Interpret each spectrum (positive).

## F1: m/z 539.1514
mass: 83.0853 | h: 7 | ann: C6H11+
mass: 95.0853 | h: 13 | ann: C7H11+
mass: 97.1010 | h: 16 | ann: C7H13+
mass: 113.0958 | h: 19 | ann: C7H13O+
mass: 123.1164 | h: 12 | ann: C9H15+
mass: 207.0987 | h: 6 | ann: C10H16NaO3+
mass: 215.1788 | h: 10 | ann: C16H23+
mass: 233.1892 | h: 6
mass: 237.0726 | h: 60 | ann: C10H14NaO5+
mass: 273.0752 | h: 7 | ann: C15H13O5+
mass: 307.0568 | h: 8 | ann: C16H12NaO5+
mass: 325.0673 | h: 31 | ann: C16H14NaO6+
mass: 343.0777 | h: 25 | ann: C16H16NaO7+
mass: 377.2288 | h: 8
mass: 467.2431 | h: 6
mass: 485.2525 | h: 6
mass: 521.1409 | h: 19 | ann: C26H26NaO10+
mass: 539.1512 | h: 100 | ann: precursor
ID: Ion formula probably C26H28NaO11+. Elutes at 4.3 min.

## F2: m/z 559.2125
mass: 151.0386 | h: 28 | ann: C8H7O3+
mass: 151.0722 | h: 97 | ann: C7H12NaO2+
mass: 163.0721 | h: 73 | ann: C8H12NaO2+
mass: 165.0878 | h: 55 | ann: C8H14NaO2+
mass: 195.0983 | h: 65 | ann: C9H16NaO3+
mass: 227.1244 | h: 27 | ann: C10H20NaO4+
mass: 269.0800 | h: 100 | ann: C16H13O4+
mass: 271.0956 | h: 25 | ann: C16H15O4+
mass: 283.0953 | h: 33 | ann: C17H15O4+
mass: 285.0752 | h: 42 | ann: C16H13O5+
mass: 297.0748 | h: 23 | ann: C17H13O5+
mass: 315.0841 | h: 48 | ann: C15H16NaO6+
mass: 315.1205 | h: 25 | ann: C16H20NaO5+
mass: 333.0958 | h: 19 | ann: C17H17O7+
mass: 447.1392 | h: 33
mass: 465.1499 | h: 74
mass: 495.1605 | h: 32
mass: 497.1766 | h: 36 | ann: C25H30NaO9+
ID: Ion formula probably C27H36NaO11+. This ion alone may not settle the call. Elutes at 4.3 min.

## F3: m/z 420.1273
mass: 104.0703 | h: 9
mass: 211.1436 | h: 5
mass: 273.0750 | h: 100 | ann: C15H13O5+
mass: 274.0783 | h: 11
mass: 317.0648 | h: 10 | ann: C16H13O7+
mass: 335.0492 | h: 5
ID: Ion formula probably C20H22NO9+. Elutes at 4.4 min.

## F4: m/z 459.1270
mass: 139.0386 | h: 46 | ann: C7H7O3+
mass: 185.0916 | h: 4
mass: 259.0955 | h: 6 | ann: C15H15O4+
mass: 271.0387 | h: 4
mass: 285.0748 | h: 100 | ann: C16H13O5+
mass: 286.0782 | h: 9
mass: 303.0853 | h: 62 | ann: C16H15O6+
mass: 304.0890 | h: 6
mass: 315.0854 | h: 6 | ann: C17H15O6+
mass: 325.0151 | h: 5
mass: 339.0850 | h: 3
mass: 355.0258 | h: 60
mass: 356.0289 | h: 30
mass: 357.0250 | h: 6
mass: 423.1059 | h: 3
mass: 459.1283 | h: 4 | ann: precursor
ID: Ion formula probably C23H23O10+. Elutes at 4.4 min.

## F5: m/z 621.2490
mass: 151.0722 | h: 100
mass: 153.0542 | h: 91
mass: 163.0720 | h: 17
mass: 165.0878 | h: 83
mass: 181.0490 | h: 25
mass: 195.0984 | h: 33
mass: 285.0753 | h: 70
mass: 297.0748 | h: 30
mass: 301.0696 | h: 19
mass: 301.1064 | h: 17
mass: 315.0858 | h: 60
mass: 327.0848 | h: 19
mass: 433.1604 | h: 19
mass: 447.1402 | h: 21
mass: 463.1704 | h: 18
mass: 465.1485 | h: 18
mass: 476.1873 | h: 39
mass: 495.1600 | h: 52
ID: Low-mass fragments fit 153.0542 C8H9O3+. Elutes at 4.4 min.

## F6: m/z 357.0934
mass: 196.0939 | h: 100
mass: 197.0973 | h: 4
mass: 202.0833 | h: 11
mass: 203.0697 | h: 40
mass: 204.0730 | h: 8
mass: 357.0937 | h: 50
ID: Ion formula C17H18NaO7+; adduct and structure open. This scan alone may not settle the call. Elutes at 4.4 min.

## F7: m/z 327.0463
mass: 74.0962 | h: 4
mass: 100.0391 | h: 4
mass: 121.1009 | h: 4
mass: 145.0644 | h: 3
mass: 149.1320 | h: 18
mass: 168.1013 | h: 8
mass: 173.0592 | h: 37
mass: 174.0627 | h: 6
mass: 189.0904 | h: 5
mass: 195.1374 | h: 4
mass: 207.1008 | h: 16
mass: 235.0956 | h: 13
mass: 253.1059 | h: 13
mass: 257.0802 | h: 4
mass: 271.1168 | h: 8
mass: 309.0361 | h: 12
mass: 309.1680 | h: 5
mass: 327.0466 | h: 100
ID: Neutral losses: H2O to 309.0361. Low-mass fragments fit 121.1009 C9H13+, 100.0391 C4H6NO2+, 74.0962 C4H12N+. Elutes at 4.4 min.

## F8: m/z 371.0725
mass: 55.0544 | h: 1 | ann: C4H7+
mass: 71.0854 | h: 1 | ann: C5H11+
mass: 95.0852 | h: 2 | ann: C7H11+
mass: 97.1008 | h: 1
mass: 101.0594 | h: 3 | ann: C5H9O2+
mass: 111.0437 | h: 2 | ann: C6H7O2+
mass: 129.0543 | h: 3 | ann: C6H9O3+
mass: 147.0647 | h: 5 | ann: C6H11O4+
mass: 151.0723 | h: 2
mass: 231.1352 | h: 1
mass: 259.0587 | h: 2 | ann: C14H11O5+
mass: 285.0749 | h: 1 | ann: C16H13O5+
mass: 339.0456 | h: 2 | ann: C16H12NaO7+
mass: 347.0331 | h: 1
mass: 353.0624 | h: 4 | ann: C17H14NaO7+
mass: 353.2102 | h: 4
mass: 354.1331 | h: 3
mass: 371.0721 | h: 100 | ann: precursor
ID: Ion formula probably C17H16NaO8+. Elutes at 4.5 min.

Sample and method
Organism or sample type: Alternaria
Acquired on: Q Exactive
Sample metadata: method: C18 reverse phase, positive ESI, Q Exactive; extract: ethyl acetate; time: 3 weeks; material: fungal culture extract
Title: Chemical and Genetic Fungal Diversity
Tags: LCMS, ALTERNARIA
